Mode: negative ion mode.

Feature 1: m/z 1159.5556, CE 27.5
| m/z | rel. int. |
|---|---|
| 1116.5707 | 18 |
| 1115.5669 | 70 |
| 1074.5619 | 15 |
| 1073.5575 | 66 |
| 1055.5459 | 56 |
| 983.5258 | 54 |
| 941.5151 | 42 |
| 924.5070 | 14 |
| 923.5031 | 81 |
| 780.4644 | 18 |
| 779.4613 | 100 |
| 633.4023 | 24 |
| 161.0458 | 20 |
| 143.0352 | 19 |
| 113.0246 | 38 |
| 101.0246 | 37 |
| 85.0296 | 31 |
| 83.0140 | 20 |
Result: Neutral losses: CO2 to 1115.5669, C3H2O3 to 1073.5575, C6H8O6 to 983.5258. Small ions: 161.0458 C6H9O5-, 143.0352 C6H7O4-, 113.0246 C5H5O3-, 101.0246 C4H5O3-, 85.0296 C4H5O2-, 83.0140 C4H3O2-.

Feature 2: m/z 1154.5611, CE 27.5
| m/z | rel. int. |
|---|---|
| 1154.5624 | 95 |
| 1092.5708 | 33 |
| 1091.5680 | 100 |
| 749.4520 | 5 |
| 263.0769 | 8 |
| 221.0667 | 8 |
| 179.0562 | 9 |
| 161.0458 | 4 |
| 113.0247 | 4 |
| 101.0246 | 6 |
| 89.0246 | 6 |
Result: Small ions: 101.0246 C4H5O3-, 89.0246 C3H5O3-.

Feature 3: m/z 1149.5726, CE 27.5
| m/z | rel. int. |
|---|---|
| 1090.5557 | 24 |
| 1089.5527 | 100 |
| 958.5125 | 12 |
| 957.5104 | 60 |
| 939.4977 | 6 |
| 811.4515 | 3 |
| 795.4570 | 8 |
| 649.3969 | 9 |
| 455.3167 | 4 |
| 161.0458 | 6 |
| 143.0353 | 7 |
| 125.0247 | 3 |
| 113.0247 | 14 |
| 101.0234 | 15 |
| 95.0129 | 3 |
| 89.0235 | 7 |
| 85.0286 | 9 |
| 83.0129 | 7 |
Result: Neutral losses: C2H4O2 to 1089.5527. Small ions: 161.0458 C6H9O5-, 143.0353 C6H7O4-, 113.0247 C5H5O3-.

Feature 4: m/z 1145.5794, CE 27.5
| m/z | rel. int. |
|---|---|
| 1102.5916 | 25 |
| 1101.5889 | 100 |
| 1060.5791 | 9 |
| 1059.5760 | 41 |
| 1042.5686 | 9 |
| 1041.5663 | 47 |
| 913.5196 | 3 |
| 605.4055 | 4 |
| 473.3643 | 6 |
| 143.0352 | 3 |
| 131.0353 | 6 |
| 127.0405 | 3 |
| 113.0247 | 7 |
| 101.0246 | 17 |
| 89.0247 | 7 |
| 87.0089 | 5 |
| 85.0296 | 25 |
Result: Small ions: 131.0353 C5H7O4-, 113.0247 C5H5O3-, 101.0246 C4H5O3-, 89.0247 C3H5O3-, 87.0089 C3H3O3-, 85.0296 C4H5O2-.

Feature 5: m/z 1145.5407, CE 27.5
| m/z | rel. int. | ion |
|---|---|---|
| 1101.5525 | 23 | C54H85O23- (loss of CO2) |
| 1060.5454 | 15 |  |
| 1059.5404 | 76 | C52H83O22- (loss of C3H2O3) |
| 1042.5338 | 22 |  |
| 1041.5303 | 97 | C52H81O21- (loss of C3H4O4) |
| 969.5101 | 18 | C49H77O19- (loss of C6H8O6) |
| 927.4990 | 60 | C47H75O18- |
| 910.4921 | 12 |  |
| 909.4882 | 70 | C47H73O17- |
| 766.4498 | 15 |  |
| 765.4465 | 100 | C41H65O13- |
| 619.3868 | 25 |  |
| 131.0353 | 32 | C5H7O4- |
| 113.0247 | 39 | C5H5O3- |
| 101.0246 | 34 | C4H5O3- |
| 89.0246 | 29 | C3H5O3- |
| 85.0296 | 36 | C4H5O2- |
| 83.0140 | 14 | C4H3O2- |
Result: Likely formula C55H86O25 ([M-H]-, ion C55H85O25-).

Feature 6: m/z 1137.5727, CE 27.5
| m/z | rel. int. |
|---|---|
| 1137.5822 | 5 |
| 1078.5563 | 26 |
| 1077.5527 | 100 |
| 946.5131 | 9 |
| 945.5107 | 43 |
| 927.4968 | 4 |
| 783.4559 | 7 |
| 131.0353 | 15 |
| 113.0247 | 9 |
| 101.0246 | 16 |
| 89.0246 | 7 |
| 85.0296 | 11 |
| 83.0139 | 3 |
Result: Neutral losses: C2H4O2 to 1077.5527. Small ions: 131.0353 C5H7O4-, 113.0247 C5H5O3-, 101.0246 C4H5O3-, 89.0246 C3H5O3-, 85.0296 C4H5O2-.

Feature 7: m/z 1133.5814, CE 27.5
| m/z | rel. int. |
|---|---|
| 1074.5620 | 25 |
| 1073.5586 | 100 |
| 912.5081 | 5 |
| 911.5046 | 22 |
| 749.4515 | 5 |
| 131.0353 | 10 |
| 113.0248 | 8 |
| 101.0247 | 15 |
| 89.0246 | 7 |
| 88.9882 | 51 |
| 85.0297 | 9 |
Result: Small ions: 131.0353 C5H7O4-, 113.0248 C5H5O3-, 101.0247 C4H5O3-, 89.0246 C3H5O3-, 85.0297 C4H5O2-.

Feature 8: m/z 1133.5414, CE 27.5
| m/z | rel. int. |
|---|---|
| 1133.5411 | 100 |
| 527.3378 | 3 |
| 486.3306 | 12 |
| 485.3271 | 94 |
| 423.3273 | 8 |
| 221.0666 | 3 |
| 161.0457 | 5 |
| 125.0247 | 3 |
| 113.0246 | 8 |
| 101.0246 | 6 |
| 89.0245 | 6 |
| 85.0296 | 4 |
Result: Small ions: 113.0246 C5H5O3-, 101.0246 C4H5O3-, 89.0245 C3H5O3-. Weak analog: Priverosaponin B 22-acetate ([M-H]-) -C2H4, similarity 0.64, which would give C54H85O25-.

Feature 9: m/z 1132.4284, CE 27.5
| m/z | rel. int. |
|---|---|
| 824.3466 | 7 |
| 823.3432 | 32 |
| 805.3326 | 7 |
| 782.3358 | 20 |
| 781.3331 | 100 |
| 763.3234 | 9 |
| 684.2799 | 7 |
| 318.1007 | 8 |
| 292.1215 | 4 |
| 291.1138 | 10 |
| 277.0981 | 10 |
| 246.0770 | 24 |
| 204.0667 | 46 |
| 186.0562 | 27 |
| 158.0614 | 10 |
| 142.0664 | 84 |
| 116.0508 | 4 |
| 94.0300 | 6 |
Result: Small ions: 142.0664 C10H8N-, 94.0300 C5H4NO-.

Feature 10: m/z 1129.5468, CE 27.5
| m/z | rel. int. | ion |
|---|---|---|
| 1086.5576 | 19 |  |
| 1085.5577 | 93 | C54H85O22- (loss of CO2) |
| 1044.5494 | 18 |  |
| 1043.5469 | 100 | C52H83O21- (loss of C3H2O3) |
| 1026.5365 | 19 |  |
| 1025.5358 | 94 | C52H81O20- (loss of C3H4O4) |
| 953.5156 | 58 | C49H77O18- (loss of C6H8O6) |
| 911.5045 | 58 | C47H75O17- |
| 893.4933 | 85 | C47H73O16- |
| 749.4509 | 71 | C41H65O12- |
| 187.0250 | 19 | C7H7O6- |
| 131.0352 | 57 | C5H7O4- |
| 125.0246 | 20 | C6H5O3- |
| 113.0246 | 34 | C5H5O3- |
| 101.0246 | 55 | C4H5O3- |
| 89.0246 | 22 | C3H5O3- |
| 85.0296 | 44 | C4H5O2- |
| 83.0140 | 17 | C4H3O2- |
Result: Tentative composition C55H85O24-.

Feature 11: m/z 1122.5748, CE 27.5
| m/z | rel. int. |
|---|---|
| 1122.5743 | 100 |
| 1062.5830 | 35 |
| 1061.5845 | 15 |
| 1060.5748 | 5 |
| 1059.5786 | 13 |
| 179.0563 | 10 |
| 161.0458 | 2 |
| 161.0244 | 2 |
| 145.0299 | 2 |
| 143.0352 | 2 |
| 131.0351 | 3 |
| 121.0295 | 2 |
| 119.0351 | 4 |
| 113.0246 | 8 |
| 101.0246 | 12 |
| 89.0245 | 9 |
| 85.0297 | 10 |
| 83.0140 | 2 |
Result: Small ions: 161.0458 C6H9O5-, 143.0352 C6H7O4-, 131.0351 C5H7O4-, 119.0351 C4H7O4-, 113.0246 C5H5O3-, 101.0246 C4H5O3-, 89.0245 C3H5O3-, 85.0297 C4H5O2-, 83.0140 C4H3O2-.

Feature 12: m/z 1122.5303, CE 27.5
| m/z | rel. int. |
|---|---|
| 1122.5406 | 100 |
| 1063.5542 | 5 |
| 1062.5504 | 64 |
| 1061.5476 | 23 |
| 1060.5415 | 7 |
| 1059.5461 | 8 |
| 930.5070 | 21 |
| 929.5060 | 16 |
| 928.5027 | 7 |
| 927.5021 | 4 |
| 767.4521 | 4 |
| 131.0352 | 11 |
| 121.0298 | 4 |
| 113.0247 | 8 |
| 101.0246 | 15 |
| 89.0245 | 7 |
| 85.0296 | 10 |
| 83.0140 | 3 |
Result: Small ions: 131.0352 C5H7O4-, 113.0247 C5H5O3-, 101.0246 C4H5O3-, 89.0245 C3H5O3-, 85.0296 C4H5O2-.

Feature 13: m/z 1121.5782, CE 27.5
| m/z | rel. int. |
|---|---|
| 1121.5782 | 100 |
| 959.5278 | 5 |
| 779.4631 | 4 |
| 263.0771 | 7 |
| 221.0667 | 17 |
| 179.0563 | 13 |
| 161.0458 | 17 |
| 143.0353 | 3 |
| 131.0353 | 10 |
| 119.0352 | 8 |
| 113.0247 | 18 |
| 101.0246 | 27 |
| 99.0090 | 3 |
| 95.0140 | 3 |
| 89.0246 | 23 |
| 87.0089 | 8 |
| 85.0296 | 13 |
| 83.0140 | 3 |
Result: Neutral losses: C6H10O5 to 959.5278. Small ions: 161.0458 C6H9O5-, 143.0353 C6H7O4-, 131.0353 C5H7O4-, 119.0352 C4H7O4-, 113.0247 C5H5O3-, 101.0246 C4H5O3-, 99.0090 C4H3O3-, 95.0140 C5H3O2-, 89.0246 C3H5O3-, 87.0089 C3H3O3-, 85.0296 C4H5O2-, 83.0140 C4H3O2-.

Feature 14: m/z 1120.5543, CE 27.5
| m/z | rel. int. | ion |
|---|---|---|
| 1120.5609 | 15 | precursor |
| 1061.5604 | 10 |  |
| 1060.5646 | 100 |  |
| 1059.5648 | 41 | C52H85NO21-• |
| 1058.5642 | 5 |  |
| 928.5024 | 11 | C47H76O18-• |
| 927.4999 | 4 |  |
| 898.5188 | 10 | C46H76NO16- |
| 897.5174 | 13 |  |
| 896.5123 | 6 |  |
| 131.0352 | 13 | C5H7O4- |
| 113.0246 | 10 | C5H5O3- |
| 101.0246 | 21 | C4H5O3- |
| 89.0245 | 9 | C3H5O3- |
| 85.0296 | 13 | C4H5O2- |
| 83.0139 | 4 |  |
Result: Tentative composition C53H86NO24-.

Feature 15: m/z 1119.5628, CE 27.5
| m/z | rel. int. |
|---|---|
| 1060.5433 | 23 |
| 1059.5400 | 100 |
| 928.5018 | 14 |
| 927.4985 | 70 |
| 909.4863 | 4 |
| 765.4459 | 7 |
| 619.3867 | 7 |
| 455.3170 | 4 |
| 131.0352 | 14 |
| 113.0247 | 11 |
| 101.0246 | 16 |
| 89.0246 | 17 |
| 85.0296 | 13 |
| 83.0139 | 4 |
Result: Small ions: 131.0352 C5H7O4-, 113.0247 C5H5O3-, 101.0246 C4H5O3-, 89.0246 C3H5O3-, 85.0296 C4H5O2-.

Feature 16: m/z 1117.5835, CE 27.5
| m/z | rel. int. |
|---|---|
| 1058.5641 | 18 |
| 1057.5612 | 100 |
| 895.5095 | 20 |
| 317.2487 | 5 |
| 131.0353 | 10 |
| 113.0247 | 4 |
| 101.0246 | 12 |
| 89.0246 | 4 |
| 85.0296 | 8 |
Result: Small ions: 131.0353 C5H7O4-, 101.0246 C4H5O3-, 85.0296 C4H5O2-.

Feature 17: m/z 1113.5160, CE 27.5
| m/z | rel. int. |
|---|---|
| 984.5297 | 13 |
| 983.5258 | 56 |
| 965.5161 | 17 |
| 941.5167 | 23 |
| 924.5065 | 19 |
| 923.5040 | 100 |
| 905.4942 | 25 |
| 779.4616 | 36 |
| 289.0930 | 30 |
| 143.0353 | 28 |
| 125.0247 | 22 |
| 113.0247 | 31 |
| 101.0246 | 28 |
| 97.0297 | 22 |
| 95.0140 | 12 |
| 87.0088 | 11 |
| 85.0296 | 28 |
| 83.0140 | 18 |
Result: Small ions: 143.0353 C6H7O4-, 125.0247 C6H5O3-, 113.0247 C5H5O3-, 101.0246 C4H5O3-, 97.0297 C5H5O2-, 95.0140 C5H3O2-, 87.0088 C3H3O3-, 85.0296 C4H5O2-, 83.0140 C4H3O2-.

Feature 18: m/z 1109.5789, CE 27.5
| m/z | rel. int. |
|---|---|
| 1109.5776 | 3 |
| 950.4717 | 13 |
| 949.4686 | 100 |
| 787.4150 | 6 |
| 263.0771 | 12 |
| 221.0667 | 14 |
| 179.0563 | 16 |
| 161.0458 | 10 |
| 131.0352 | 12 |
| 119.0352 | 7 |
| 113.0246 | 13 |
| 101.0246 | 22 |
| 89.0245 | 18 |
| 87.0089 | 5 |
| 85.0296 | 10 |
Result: Small ions: 161.0458 C6H9O5-, 131.0352 C5H7O4-, 119.0352 C4H7O4-, 113.0246 C5H5O3-, 101.0246 C4H5O3-, 89.0245 C3H5O3-, 87.0089 C3H3O3-, 85.0296 C4H5O2-.

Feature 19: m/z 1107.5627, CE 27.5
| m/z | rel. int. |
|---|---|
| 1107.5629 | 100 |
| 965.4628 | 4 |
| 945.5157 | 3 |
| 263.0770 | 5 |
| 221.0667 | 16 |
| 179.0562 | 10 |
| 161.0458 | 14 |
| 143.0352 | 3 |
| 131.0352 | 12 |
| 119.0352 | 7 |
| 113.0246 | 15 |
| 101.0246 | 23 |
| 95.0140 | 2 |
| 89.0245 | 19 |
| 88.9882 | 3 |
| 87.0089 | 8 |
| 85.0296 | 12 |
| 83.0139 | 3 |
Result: Small ions: 161.0458 C6H9O5-, 143.0352 C6H7O4-, 131.0352 C5H7O4-, 119.0352 C4H7O4-, 113.0246 C5H5O3-, 101.0246 C4H5O3-, 95.0140 C5H3O2-, 89.0245 C3H5O3-, 87.0089 C3H3O3-, 85.0296 C4H5O2-, 83.0139 C4H3O2-.

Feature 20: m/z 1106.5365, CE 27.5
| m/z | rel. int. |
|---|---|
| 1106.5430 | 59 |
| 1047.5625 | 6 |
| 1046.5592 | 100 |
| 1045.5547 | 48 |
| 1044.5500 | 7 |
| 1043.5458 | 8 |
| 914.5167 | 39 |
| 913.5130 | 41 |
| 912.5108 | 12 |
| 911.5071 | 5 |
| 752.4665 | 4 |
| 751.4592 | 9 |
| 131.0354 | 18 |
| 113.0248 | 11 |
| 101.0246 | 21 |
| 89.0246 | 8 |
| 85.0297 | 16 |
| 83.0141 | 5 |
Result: Small ions: 131.0354 C5H7O4-, 113.0248 C5H5O3-, 101.0246 C4H5O3-, 89.0246 C3H5O3-, 85.0297 C4H5O2-.

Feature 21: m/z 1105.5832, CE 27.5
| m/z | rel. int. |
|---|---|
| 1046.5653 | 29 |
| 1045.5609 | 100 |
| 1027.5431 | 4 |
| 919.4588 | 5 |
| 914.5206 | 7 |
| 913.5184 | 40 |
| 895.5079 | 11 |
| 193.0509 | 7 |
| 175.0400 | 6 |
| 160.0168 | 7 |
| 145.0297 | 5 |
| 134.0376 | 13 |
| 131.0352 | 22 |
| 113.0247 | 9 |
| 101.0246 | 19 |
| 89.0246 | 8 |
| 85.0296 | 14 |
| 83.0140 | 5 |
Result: Small ions: 131.0352 C5H7O4-, 113.0247 C5H5O3-, 101.0246 C4H5O3-, 89.0246 C3H5O3-, 85.0296 C4H5O2-.

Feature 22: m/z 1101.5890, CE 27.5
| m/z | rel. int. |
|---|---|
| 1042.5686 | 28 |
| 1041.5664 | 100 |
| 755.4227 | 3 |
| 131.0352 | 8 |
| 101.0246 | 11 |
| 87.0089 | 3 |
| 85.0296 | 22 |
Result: Small ions: 131.0352 C5H7O4-, 101.0246 C4H5O3-, 85.0296 C4H5O2-.

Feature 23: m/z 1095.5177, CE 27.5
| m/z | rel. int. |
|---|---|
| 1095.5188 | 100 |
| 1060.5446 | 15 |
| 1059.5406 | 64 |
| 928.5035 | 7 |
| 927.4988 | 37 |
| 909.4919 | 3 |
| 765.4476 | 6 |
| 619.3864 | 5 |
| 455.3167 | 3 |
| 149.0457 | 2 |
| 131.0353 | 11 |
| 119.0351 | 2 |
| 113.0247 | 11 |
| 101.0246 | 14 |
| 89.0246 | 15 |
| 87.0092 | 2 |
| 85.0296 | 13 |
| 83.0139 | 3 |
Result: Small ions: 131.0353 C5H7O4-, 113.0247 C5H5O3-, 101.0246 C4H5O3-, 89.0246 C3H5O3-, 85.0296 C4H5O2-, 83.0139 C4H3O2-.

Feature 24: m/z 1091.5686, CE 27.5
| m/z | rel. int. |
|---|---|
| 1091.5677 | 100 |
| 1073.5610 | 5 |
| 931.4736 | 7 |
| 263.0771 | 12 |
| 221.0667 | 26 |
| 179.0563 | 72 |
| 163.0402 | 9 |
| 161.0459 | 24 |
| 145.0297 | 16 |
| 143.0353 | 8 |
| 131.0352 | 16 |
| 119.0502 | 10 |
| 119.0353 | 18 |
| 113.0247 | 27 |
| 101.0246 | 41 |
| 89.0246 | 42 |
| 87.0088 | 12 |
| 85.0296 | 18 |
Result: Small ions: 161.0459 C6H9O5-, 143.0353 C6H7O4-, 131.0352 C5H7O4-, 119.0353 C4H7O4-, 113.0247 C5H5O3-, 101.0246 C4H5O3-, 89.0246 C3H5O3-, 87.0088 C3H3O3-, 85.0296 C4H5O2-.

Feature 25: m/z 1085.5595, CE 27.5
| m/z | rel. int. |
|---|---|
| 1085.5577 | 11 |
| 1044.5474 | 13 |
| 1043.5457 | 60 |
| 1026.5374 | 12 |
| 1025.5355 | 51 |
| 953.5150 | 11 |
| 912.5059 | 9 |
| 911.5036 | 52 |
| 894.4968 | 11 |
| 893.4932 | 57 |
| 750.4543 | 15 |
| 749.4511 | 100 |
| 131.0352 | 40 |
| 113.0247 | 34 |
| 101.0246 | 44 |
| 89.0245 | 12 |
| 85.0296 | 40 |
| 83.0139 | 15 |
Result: Small ions: 131.0352 C5H7O4-, 113.0247 C5H5O3-, 101.0246 C4H5O3-, 89.0245 C3H5O3-, 85.0296 C4H5O2-, 83.0139 C4H3O2-.

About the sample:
Organism listed for the study: Ziziphus jujuba
MS platform: Q Exactive
Data set: Reference metabolome of Ziziphus jujuba, several tissues, redundant spectra removed
